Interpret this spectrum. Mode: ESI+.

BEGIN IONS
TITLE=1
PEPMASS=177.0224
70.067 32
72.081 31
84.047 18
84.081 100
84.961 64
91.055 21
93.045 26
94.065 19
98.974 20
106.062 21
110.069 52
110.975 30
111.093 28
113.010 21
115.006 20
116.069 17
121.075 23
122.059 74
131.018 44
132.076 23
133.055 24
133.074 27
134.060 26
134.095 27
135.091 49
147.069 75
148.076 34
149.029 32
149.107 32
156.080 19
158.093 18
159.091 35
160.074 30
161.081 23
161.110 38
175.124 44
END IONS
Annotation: No confident match or formula. tR 0.3 min.

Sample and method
Organism: Mus musculus
Acquired on: maXis
Preparation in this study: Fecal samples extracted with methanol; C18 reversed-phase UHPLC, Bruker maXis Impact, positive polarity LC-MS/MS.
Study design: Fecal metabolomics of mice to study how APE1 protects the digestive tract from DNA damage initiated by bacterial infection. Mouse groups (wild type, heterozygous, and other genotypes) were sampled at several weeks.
Sample metadata: material: feces; extract: methanol; method: C18 RP-UHPLC, positive mode, maXis Impact
Project: SEED Mouse Fecal
MassIVE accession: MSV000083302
